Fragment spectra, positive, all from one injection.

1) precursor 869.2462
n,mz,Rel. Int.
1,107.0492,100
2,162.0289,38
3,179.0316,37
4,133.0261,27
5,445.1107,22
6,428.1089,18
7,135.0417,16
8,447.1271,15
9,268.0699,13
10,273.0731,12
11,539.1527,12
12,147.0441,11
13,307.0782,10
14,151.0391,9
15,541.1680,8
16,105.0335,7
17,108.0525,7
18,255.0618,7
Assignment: Best ion formula, uncertain: C42H45O20+. Retention time: 3.5 min.
Annotated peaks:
  105.0335 C7H5O+
  107.0492 C7H7O+
  151.0391 C8H7O3+
  428.1089 C22H20O9+•
  445.1107 C22H21O10+
  447.1271 C22H23O10+
  539.1527 C28H27O11+
  541.1680 C28H29O11+

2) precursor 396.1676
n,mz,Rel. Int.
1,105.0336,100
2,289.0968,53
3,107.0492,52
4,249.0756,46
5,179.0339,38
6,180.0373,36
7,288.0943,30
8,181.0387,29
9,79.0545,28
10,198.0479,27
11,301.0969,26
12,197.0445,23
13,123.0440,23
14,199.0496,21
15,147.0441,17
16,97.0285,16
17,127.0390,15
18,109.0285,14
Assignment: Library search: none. Formula: undetermined. By mass alone: 79.0545 C6H7+. Retention time: 3.2 min.

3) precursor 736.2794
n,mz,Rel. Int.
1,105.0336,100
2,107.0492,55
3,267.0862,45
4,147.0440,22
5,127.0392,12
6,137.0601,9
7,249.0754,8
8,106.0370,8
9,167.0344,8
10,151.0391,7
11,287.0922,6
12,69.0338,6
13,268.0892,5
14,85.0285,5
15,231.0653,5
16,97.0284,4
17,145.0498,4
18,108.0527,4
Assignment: Best ion formula, uncertain: C35H46NO16+. Retention time: 3.3 min.
Annotated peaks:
  69.0338 C4H5O+
  85.0285 C4H5O2+
  97.0284 C5H5O2+
  105.0336 C7H5O+
  107.0492 C7H7O+
  127.0392 C6H7O3+
  137.0601 C8H9O2+
  145.0498 C6H9O4+
  151.0391 C8H7O3+
  167.0344 C8H7O4+
  231.0653 C13H11O4+
  249.0754 C13H13O5+
  267.0862 C13H15O6+
  287.0922 C16H15O5+

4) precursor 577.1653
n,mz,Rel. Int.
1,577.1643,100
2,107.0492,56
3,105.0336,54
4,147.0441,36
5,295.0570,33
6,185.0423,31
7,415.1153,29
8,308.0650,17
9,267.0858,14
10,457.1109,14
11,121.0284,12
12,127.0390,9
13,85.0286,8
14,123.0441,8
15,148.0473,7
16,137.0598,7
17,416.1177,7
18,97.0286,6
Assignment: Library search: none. Formula: undetermined. Mass differences fit C6H10O5 to 415.1153. By mass alone: 85.0286 C4H5O2+. Retention time: 3.3 min.

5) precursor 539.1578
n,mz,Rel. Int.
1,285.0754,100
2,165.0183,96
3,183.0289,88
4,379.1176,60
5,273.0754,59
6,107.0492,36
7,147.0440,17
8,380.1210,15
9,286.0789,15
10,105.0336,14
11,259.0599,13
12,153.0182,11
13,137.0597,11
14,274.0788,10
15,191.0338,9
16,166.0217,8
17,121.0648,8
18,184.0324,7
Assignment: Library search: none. Formula: undetermined. Retention time: 3.4 min.

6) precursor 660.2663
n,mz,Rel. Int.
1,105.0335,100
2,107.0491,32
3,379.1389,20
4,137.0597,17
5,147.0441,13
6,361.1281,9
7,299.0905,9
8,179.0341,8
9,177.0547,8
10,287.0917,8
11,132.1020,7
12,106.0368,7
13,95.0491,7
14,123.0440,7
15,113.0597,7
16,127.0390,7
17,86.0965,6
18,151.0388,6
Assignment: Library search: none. Formula candidates: C33H42NO13+ (96% of fragment height). By mass alone: 86.0965 C5H12N+. Retention time: 3.6 min.

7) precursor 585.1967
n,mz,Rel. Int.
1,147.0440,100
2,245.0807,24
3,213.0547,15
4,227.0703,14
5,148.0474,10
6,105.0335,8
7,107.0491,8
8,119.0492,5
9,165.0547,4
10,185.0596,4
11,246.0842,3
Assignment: Best ion formula, uncertain: C30H33O12+. Retention time: 3.6 min.
Annotated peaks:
  105.0335 C7H5O+
  107.0491 C7H7O+
  119.0492 C8H7O+
  213.0547 C13H9O3+
  227.0703 C14H11O3+
  245.0807 C14H13O4+

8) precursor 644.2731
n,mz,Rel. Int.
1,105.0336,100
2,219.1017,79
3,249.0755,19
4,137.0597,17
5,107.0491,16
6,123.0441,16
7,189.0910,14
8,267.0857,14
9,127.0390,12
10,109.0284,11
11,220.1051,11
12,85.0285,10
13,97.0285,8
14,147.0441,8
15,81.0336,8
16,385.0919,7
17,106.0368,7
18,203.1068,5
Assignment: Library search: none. Formula: undetermined. By mass alone: 85.0285 C4H5O2+. Retention time: 3.5 min.

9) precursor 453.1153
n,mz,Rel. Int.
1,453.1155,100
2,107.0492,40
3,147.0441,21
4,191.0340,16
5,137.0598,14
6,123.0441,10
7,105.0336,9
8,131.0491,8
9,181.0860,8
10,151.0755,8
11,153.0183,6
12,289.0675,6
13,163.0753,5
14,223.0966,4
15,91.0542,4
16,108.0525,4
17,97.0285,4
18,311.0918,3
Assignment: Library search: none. Formula candidates: C19H21N2O11+ (100% of fragment height). By mass alone: 91.0542 C7H7+. Retention time: 3.5 min.

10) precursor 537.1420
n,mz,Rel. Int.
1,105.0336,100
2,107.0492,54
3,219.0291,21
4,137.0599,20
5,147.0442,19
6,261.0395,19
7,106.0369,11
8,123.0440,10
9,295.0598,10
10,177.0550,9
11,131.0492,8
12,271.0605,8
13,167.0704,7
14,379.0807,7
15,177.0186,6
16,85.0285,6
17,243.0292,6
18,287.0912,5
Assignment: Best ion formula, uncertain: C28H25O11+. This ion alone may not settle the call. Retention time: 3.4 min.
Annotated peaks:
  85.0285 C4H5O2+
  105.0336 C7H5O+
  107.0492 C7H7O+
  123.0440 C7H7O2+
  131.0492 C9H7O+
  137.0599 C8H9O2+
  167.0704 C9H11O3+
  177.0186 C9H5O4+
  177.0550 C10H9O3+
  219.0291 C11H7O5+
  243.0292 C13H7O5+
  261.0395 C13H9O6+
  271.0605 C15H11O5+
  287.0912 C16H15O5+
  295.0598 C17H11O5+
  379.0807 C21H15O7+

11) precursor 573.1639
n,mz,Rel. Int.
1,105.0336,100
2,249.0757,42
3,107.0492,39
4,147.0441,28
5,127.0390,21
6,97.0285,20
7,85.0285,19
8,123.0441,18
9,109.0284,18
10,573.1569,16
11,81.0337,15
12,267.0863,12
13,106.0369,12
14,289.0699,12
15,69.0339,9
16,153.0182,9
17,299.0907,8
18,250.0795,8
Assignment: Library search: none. Formula candidates: C21H33O18+ (96% of fragment height). By mass alone: 85.0285 C4H5O2+, 69.0339 C4H5O+. Retention time: 3.5 min.

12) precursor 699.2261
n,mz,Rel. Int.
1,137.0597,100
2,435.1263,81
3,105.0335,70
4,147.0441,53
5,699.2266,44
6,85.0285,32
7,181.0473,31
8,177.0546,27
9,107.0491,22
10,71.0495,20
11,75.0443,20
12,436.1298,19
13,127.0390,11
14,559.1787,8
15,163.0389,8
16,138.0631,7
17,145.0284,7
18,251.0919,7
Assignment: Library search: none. Formula: undetermined. By mass alone: 85.0285 C4H5O2+, 75.0443 C3H7O2+, 71.0495 C4H7O+. Retention time: 3.4 min.

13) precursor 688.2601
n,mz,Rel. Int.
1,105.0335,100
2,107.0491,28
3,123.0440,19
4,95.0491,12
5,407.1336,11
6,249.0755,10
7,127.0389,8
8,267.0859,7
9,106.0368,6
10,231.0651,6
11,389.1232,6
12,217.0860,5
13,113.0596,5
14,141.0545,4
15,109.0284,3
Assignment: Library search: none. Formula candidates: C34H42NO14+ (96% of fragment height). Retention time: 3.6 min.

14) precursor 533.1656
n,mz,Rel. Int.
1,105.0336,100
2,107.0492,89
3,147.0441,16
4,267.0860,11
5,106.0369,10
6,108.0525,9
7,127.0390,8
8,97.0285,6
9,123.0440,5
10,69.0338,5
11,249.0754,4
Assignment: Best ion formula, uncertain: C26H29O12+. Retention time: 3.4 min.
Annotated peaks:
  69.0338 C4H5O+
  97.0285 C5H5O2+
  105.0336 C7H5O+
  107.0492 C7H7O+
  123.0440 C7H7O2+
  127.0390 C6H7O3+
  267.0860 C13H15O6+

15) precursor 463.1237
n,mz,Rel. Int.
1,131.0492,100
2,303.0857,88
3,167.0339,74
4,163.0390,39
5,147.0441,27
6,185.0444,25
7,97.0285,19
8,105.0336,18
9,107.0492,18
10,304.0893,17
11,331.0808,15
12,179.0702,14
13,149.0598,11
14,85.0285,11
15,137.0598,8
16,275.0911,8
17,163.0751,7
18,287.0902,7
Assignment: Best ion formula, uncertain: C22H23O11+. Retention time: 3.5 min.
Annotated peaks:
  85.0285 C4H5O2+
  97.0285 C5H5O2+
  105.0336 C7H5O+
  107.0492 C7H7O+
  131.0492 C9H7O+
  137.0598 C8H9O2+
  149.0598 C9H9O2+
  163.0390 C9H7O3+
  163.0751 C10H11O2+
  167.0339 C8H7O4+
  179.0702 C10H11O3+
  185.0444 C8H9O5+
  275.0911 C15H15O5+
  287.0902 C16H15O5+
  303.0857 C16H15O6+
  331.0808 C17H15O7+

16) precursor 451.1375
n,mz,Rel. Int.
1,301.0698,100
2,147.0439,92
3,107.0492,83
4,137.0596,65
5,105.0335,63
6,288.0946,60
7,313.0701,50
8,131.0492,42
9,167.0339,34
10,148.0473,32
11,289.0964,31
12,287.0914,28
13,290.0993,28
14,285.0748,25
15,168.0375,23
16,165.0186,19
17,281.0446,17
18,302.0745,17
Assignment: Best ion formula, uncertain: C25H23O8+. Retention time: 3.6 min.
Annotated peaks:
  105.0335 C7H5O+
  107.0492 C7H7O+
  131.0492 C9H7O+
  137.0596 C8H9O2+
  165.0186 C8H5O4+
  167.0339 C8H7O4+
  281.0446 C16H9O5+
  285.0748 C16H13O5+
  287.0914 C16H15O5+
  288.0946 C23H12+•
  301.0698 C16H13O6+
  313.0701 C17H13O6+

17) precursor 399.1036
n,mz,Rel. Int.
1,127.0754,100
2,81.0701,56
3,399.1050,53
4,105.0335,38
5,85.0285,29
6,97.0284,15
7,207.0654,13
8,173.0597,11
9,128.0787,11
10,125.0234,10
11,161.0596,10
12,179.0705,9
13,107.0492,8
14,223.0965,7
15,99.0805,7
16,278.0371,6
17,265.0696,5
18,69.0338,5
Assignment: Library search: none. Formula candidates: C16H19N2O10+ (93% of fragment height); C19H20NaO8+ (89% of fragment height). By mass alone: 85.0285 C4H5O2+, 81.0701 C6H9+. Retention time: 3.4 min.

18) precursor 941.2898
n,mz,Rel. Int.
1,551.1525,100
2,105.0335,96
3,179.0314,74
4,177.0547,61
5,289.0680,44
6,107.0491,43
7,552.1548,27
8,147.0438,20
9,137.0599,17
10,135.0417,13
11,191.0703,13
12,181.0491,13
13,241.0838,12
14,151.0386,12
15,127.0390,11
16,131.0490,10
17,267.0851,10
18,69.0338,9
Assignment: Best ion formula, uncertain: C42H53O24+. Retention time: 3.7 min.
Annotated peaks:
  69.0338 C4H5O+
  105.0335 C7H5O+
  107.0491 C7H7O+
  127.0390 C6H7O3+
  131.0490 C9H7O+
  137.0599 C8H9O2+
  151.0386 C8H7O3+
  177.0547 C10H9O3+
  181.0491 C9H9O4+
  191.0703 C11H11O3+
  267.0851 C13H15O6+
  551.1525 C29H27O11+

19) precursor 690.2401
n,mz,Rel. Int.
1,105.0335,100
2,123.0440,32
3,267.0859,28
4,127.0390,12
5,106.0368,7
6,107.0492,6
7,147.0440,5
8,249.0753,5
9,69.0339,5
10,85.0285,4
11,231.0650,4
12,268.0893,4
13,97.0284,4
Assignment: [M+NH4]+ of C33H36O15; a weak lead is O=C(OCC1OC(Oc2ccccc2C(=O)OCc2ccccc2OC2OC(CO)C(O)C(O)C2O)C(O)C(O)C1O)c1ccccc1 or something close to it. Retention time: 3.6 min.
Annotated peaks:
  69.0339 C4H5O+
  85.0285 C4H5O2+
  105.0335 C7H5O+
  107.0492 C7H7O+
  123.0440 C7H7O2+
  127.0390 C6H7O3+
  231.0650 C13H11O4+
  249.0753 C13H13O5+
  267.0859 C13H15O6+

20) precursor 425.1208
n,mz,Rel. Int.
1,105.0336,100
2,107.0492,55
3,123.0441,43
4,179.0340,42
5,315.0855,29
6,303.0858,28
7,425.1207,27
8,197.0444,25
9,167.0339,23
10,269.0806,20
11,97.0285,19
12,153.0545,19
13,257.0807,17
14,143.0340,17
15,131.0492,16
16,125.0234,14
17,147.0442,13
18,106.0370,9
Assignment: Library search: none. Formula candidates: C23H21O8+ (97% of fragment height); C21H22NaO8+ (97% of fragment height). Retention time: 3.6 min.

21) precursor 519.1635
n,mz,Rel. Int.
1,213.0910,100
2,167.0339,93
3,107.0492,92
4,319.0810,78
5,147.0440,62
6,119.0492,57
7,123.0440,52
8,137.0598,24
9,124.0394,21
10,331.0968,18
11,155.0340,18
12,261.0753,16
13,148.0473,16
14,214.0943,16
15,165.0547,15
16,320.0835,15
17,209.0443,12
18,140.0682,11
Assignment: Ion C29H27O9+, likely [M+H]+ of C29H26O9; structure open. Retention time: 3.5 min.
Annotated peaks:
  107.0492 C7H7O+
  119.0492 C8H7O+
  123.0440 C7H7O2+
  137.0598 C8H9O2+
  155.0340 C7H7O4+
  165.0547 C9H9O3+
  167.0339 C8H7O4+
  209.0443 C10H9O5+
  213.0910 C14H13O2+
  261.0753 C14H13O5+
  319.0810 C16H15O7+
  331.0968 C21H15O4+

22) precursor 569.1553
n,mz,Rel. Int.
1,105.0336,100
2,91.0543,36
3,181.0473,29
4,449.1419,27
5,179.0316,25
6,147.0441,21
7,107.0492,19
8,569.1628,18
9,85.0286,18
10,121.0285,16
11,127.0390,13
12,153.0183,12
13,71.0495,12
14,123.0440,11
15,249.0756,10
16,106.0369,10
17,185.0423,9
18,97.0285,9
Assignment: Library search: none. Formula: undetermined. By mass alone: 91.0543 C7H7+, 85.0286 C4H5O2+. Retention time: 3.5 min.

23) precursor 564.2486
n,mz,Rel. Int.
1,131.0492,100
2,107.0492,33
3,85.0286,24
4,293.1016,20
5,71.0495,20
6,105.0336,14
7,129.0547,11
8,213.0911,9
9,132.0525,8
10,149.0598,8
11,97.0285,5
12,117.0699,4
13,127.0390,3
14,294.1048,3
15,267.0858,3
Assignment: Best ion formula, uncertain: C34H34N3O5+. Retention time: 3.5 min.
Annotated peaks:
  71.0495 C4H7O+
  85.0286 C4H5O2+
  97.0285 C5H5O2+
  105.0336 C7H5O+
  107.0492 C7H7O+
  129.0547 C6H9O3+
  131.0492 C9H7O+
  149.0598 C9H9O2+
  213.0911 C14H13O2+
  293.1016 C13H15N3O5+•

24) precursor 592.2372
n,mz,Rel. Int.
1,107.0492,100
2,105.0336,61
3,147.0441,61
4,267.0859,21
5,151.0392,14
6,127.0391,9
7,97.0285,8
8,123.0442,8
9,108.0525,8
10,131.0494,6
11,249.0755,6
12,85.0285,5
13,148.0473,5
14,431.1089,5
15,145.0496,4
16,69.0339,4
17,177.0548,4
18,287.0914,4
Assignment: Best ion formula, uncertain: C29H38NO12+. Retention time: 3.3 min.
Annotated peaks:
  69.0339 C4H5O+
  85.0285 C4H5O2+
  97.0285 C5H5O2+
  105.0336 C7H5O+
  107.0492 C7H7O+
  123.0442 C7H7O2+
  127.0391 C6H7O3+
  131.0494 C9H7O+
  145.0496 C6H9O4+
  151.0392 C8H7O3+
  249.0755 C13H13O5+
  267.0859 C13H15O6+

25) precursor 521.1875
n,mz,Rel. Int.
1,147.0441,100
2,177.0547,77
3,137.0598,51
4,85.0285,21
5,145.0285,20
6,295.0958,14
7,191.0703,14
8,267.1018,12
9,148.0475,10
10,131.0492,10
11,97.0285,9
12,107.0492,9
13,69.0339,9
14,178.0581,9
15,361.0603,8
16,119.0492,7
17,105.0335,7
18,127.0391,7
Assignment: Best ion formula, uncertain: C22H33O14+. Retention time: 3.3 min.
Annotated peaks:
  69.0339 C4H5O+
  85.0285 C4H5O2+
  97.0285 C5H5O2+
  105.0335 C7H5O+
  107.0492 C7H7O+
  119.0492 C8H7O+
  127.0391 C6H7O3+
  131.0492 C9H7O+
  137.0598 C8H9O2+
  145.0285 C9H5O2+
  177.0547 C10H9O3+
  191.0703 C11H11O3+
  267.1018 C17H15O3+
  361.0603 C10H17O14+

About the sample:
Species: Mus musculus
MS platform: Q Exactive
Preparation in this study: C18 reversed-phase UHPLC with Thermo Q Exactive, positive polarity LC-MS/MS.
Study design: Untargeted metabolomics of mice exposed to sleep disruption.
Strain: C57BL/6N
Treatment: sleep disruption (group not specified)
Method: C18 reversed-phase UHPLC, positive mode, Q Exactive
Dataset: ONR MouseStudy
MassIVE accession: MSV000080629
